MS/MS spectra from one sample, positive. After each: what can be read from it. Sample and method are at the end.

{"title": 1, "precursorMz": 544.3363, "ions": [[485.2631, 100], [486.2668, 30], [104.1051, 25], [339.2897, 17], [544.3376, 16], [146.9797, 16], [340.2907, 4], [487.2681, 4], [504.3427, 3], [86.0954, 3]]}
Composition C26H52NNaO7P+; not identified further. Eluted at 7.2 min.

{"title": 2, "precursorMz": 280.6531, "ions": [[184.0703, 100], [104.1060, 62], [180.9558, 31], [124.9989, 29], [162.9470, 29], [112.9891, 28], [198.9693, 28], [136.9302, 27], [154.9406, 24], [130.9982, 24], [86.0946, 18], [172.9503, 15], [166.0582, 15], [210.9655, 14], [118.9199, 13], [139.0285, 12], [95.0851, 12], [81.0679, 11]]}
Likely inorganic or metal-containing ion. Confidence 0.80. Eluted at 7.2 min.

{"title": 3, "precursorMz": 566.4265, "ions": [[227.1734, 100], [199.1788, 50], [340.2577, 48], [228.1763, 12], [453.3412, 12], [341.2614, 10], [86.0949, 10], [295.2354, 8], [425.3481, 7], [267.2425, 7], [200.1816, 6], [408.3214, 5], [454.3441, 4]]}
Tentatively Viscumamide, CCC(C)C1NC(=O)C(CC(C)C)NC(=O)C(C(C)CC)NC(=O)C(CC(C)C)NC(=O)C(CC(C)C)NC1=O or a related isomer (C30H55N5O5, [M+H]+). Class: Carboxylic acids and derivatives. Confidence 0.52. Eluted at 7.2 min.
Annotated peaks: 425.3481 = C28H45N2O+ | 408.3214 = C28H42NO+ | 295.2354 = C17H31N2O2+ | 227.1734 = C12H23N2O2+ | 199.1788 = C11H23N2O+ | 86.0949 = C5H12N+
Structure candidates for C30H55N5O5 [M+H]+, most likely first: 19% CC(C)CC1NC(=O)C(CC(C)C)NC(=O)C(CC(C)C)NC(=O)C(CC(C)C)NC(=O)C(CC(C)C)NC1=O | 13% Viscumamide, CCC(C)C1NC(=O)C(CC(C)C)NC(=O)C(C(C)CC)NC(=O)C(CC(C)C)NC(=O)C(CC(C)C)NC1=O | 7% Clavatustide C, CCC(C)C1NC(=O)C(CC(C)C)NC(=O)C(CC(C)C)NC(=O)C(CC(C)C)NC(=O)C(C(C)CC)NC1=O | 7% Cyclo-(L-Ile-Leu-Leu-Leu-Leu), CCC(C)C1NC(=O)C(CC(C)C)NC(=O)C(CC(C)C)NC(=O)C(CC(C)C)NC(=O)C(CC(C)C)NC1=O | 54% none of these

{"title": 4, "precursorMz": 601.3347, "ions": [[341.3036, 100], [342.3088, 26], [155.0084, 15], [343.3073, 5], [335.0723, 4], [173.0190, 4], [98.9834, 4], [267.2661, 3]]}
Probably LPI 18:0, C27H53O12P, as [M+H]+. Confidence 0.78. Eluted at 7.4 min.
Annotated peaks: 341.3036 = C21H41O3+ | 335.0723 = C9H20O11P+ | 155.0084 = C3H8O5P+

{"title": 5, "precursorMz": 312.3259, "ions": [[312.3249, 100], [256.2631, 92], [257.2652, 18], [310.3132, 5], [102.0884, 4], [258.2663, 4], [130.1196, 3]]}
Ion formula probably C20H42NO+. A better scan would help confirm this. Eluted at 9.3 min.

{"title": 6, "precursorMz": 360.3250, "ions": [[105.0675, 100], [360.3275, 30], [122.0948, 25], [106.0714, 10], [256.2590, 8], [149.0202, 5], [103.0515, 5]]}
Composition C24H42NO+; not identified further. A better scan would help confirm this. Much of the strong signal is not assigned to this ion. Eluted at 9.4 min.

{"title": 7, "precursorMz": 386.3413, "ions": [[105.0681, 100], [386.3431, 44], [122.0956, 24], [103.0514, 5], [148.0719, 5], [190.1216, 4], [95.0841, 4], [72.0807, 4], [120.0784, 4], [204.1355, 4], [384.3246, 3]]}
A weak lead: FA 18:1 amide of phenethylamine, C26H43NO, [M+H]+. Confidence 0.52. Eluted at 9.5 min.
Annotated peaks: 122.0956 = C8H12N+ | 105.0681 = C8H9+

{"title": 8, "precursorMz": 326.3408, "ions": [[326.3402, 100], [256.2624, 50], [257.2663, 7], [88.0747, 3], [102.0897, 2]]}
C21H44NO+; most likely C21H43NO as [M+H]+. No structure assigned. Class: Fatty Acyls. Confidence 1.00. Eluted at 9.5 min.
Annotated peaks: 326.3402 = C21H44NO+ (precursor) | 256.2624 = C16H34NO+ (loss of C5H10) | 88.0747 = C4H10NO+
Structure candidates for C21H43NO [M+H]+, most likely first: 16% amylamine-C16:0, CCCCCCCCCCCCCCCC(=O)NCCCCC | 10% N-(3-methylbutyl)hexadecanamide, CCCCCCCCCCCCCCCC(=O)NCCC(C)C | 6% CCCCCCCCCCCCCCCC(=O)NCC(C)CC (in silico) | 68% none of these

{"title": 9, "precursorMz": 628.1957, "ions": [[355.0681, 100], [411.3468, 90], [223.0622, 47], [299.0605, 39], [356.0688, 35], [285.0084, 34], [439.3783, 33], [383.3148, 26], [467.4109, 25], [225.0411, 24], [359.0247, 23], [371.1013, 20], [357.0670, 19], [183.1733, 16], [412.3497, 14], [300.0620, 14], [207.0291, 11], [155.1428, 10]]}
Likely siloxane background ion. Confidence 0.95. Eluted at 9.5 min.

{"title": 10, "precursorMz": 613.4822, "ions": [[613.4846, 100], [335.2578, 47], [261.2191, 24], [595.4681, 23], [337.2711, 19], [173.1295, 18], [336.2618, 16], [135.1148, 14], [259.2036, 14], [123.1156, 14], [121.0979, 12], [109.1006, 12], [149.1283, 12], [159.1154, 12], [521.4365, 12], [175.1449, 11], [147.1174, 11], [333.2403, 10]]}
Mass differences fit H2O to 595.4681. Low-mass fragments fit 159.1154 C12H15+, 135.1148 C10H15+, 123.1156 C9H15+, 109.1006 C8H13+. Eluted at 9.6 min.

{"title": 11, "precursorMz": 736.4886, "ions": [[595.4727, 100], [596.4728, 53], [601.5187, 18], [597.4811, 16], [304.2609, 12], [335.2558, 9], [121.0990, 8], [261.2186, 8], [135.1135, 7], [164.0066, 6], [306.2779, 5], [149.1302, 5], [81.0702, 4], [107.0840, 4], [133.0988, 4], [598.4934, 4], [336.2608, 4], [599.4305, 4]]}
Composition C41H71NO8P+; not identified further. Eluted at 9.7 min.

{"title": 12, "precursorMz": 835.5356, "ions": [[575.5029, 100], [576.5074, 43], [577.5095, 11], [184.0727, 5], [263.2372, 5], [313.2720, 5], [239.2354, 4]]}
Composition C43H80O13P+; not identified further. Eluted at 9.8 min.

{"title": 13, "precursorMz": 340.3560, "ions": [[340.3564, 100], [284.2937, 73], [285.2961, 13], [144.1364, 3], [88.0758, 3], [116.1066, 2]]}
Tentatively N-butyloctadecanamide, CCCCCCCCCCCCCCCCCC(=O)NCCCC or a related isomer (C22H45NO, [M+H]+). Confidence 0.51. Eluted at 9.9 min.
Annotated peaks: 340.3564 = C22H46NO+ (precursor) | 284.2937 = C18H38NO+ (loss of C4H8)
Structure candidates for C22H45NO [M+H]+, most likely first: 13% N-butyloctadecanamide, CCCCCCCCCCCCCCCCCC(=O)NCCCC | 87% none of these

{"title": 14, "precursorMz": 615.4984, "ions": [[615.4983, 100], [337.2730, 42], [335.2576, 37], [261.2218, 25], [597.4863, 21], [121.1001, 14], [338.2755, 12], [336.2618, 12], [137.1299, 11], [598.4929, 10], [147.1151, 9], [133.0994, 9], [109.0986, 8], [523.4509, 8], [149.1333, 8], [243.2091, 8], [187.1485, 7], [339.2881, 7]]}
Low-mass fragments fit 147.1151 C11H15+, 133.0994 C10H13+, 121.1001 C9H13+. Eluted at 9.9 min.

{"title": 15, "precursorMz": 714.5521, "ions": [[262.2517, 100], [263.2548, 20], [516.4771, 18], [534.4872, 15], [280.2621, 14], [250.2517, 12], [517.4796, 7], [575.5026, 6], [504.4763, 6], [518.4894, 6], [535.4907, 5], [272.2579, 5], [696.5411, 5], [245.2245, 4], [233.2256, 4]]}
A weak lead: HexCer 34:2;O3, C40H75NO9, [M+H]+. Confidence 0.53. Eluted at 9.9 min.
Annotated peaks: 518.4894 = C34H64NO2+ | 280.2621 = C18H34NO+ | 262.2517 = C18H32N+ | 250.2517 = C17H32N+

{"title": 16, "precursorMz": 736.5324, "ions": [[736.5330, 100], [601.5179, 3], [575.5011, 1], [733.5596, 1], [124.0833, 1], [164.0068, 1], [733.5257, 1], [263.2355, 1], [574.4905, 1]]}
Ion formula probably C42H74NO9+. A better scan would help confirm this. Eluted at 9.9 min.

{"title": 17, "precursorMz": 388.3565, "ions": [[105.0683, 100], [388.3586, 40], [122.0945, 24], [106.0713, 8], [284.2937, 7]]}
Tentatively N-(2-phenylethyl)octadecanamide, CCCCCCCCCCCCCCCCCC(=O)NCCc1ccccc1 or a related isomer (C26H45NO, [M+H]+). The candidate was generated in silico. Class: Fatty Acyls. Confidence 0.67. Eluted at 10.0 min.
Annotated peaks: 284.2937 = C18H38NO+ | 122.0945 = C8H12N+ | 105.0683 = C8H9+
Structure candidates for C26H45NO [M+H]+, most likely first: 67% N-(2-phenylethyl)octadecanamide, CCCCCCCCCCCCCCCCCC(=O)NCCc1ccccc1 (in silico) | 33% none of these

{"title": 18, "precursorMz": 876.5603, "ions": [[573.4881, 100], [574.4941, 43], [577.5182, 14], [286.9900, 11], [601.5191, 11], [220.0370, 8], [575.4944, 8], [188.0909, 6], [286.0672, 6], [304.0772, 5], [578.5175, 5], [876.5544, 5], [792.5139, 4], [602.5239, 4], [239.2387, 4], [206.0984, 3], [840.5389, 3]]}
Ion formula probably C45H83NO13P+. This ion alone may not settle the call. Confidence 0.79. Eluted at 10.2 min.
Annotated peaks: 876.5544 = C45H83NO13P+ (precursor) | 577.5182 = C40H67NO+• | 188.0909 = C8H14NO4+

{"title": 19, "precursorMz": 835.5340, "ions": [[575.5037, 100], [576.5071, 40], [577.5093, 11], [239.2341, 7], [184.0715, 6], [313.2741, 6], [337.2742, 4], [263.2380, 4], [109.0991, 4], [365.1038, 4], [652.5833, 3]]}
Composition C43H80O13P+; not identified further. This ion alone may not settle the call. Eluted at 10.4 min.

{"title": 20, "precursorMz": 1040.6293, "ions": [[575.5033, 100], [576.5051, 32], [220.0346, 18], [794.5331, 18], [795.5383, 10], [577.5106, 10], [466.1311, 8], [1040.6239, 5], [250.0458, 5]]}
C51H95NO18P+; most likely C51H94NO18P as [M+H]+. No structure assigned. Confidence 0.82. Eluted at 10.4 min.
Annotated peaks: 1040.6239 = C51H95NO18P+ (precursor) | 795.5383 = C41H79O14+ | 250.0458 = C8H13NO6P+ | 220.0346 = C7H11NO5P+

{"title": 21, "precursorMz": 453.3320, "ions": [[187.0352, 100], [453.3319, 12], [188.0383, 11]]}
Ion formula probably C28H46NaO3+. Confidence 0.58. Eluted at 10.7 min.
Annotated peaks: 453.3319 = C28H46NaO3+ (precursor) | 187.0352 = C9H8NaO3+
Structure candidates for C28H46O3 [M+Na]+, most likely first: 11% Cc1c(O)cc2c(c1C=O)OC(C)(CCCC(C)CCCC(C)CCCC(C)C)CC2 | 10% Cc1cc(O)c(C=O)c2c1OC(C)(CCCC(C)CCCC(C)CCCC(C)C)CC2 | 6% CC(=O)c1c(O)ccc2c1OC(C)(CCCC(C)CCCC(C)CCCC(C)C)CC2 | 4% CC(=O)c1cc2c(cc1O)OC(C)(CCCC(C)CCCC(C)CCCC(C)C)CC2 | 69% none of these

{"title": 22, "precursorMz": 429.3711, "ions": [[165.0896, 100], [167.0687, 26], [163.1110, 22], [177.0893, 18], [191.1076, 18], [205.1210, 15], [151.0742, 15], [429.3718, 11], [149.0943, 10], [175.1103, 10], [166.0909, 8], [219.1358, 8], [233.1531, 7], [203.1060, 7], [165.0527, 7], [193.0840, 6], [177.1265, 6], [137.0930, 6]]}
Ion formula probably C29H49O2+. Confidence 0.58. Eluted at 10.7 min.
Annotated peaks: 429.3718 = C29H49O2+ (precursor) | 219.1358 = C14H19O2+ | 205.1210 = C13H17O2+ | 203.1060 = C13H15O2+ | 177.1265 = C12H17O+ | 177.0893 = C11H13O2+ | 175.1103 = C12H15O+ | 165.0896 = C10H13O2+ | 163.1110 = C11H15O+ | 151.0742 = C9H11O2+ | 149.0943 = C10H13O+
Structure candidates, most likely first: 30% Cc1c(C)c2c(c(C)c1O)C=CC(C)(CCCC(C)CCCC(C)CCCC(C)C)O2 as [M+H]+ | 7% Tocopherylquinone, CC1=C(C)C(=O)C(CCC(C)(O)CCCC(C)CCCC(C)CCCC(C)C)=C(C)C1=O as [M+H-H2O]+ | 63% none of these

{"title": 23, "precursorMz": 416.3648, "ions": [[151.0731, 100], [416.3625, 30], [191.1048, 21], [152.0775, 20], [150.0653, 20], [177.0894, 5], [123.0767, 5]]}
Ranked ion formulas (unconfirmed): C24H51NO2P+ (72% of fragment height). Eluted at 10.8 min.

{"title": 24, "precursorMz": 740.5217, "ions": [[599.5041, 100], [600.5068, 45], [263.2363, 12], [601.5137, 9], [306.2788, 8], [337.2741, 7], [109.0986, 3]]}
Composition C41H75NO8P+; not identified further. Eluted at 11.0 min.

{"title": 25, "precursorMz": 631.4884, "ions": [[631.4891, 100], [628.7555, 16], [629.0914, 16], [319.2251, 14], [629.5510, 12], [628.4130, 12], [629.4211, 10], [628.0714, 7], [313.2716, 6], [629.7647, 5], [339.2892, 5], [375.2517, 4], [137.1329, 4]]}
Ion formula probably C37H68NaO6+. Eluted at 11.1 min.

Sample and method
Source given for the study: food metagenome
Instrument: maXis
Run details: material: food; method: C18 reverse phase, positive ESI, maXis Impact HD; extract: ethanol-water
Project: GFOP - Food - Plate1-26;28
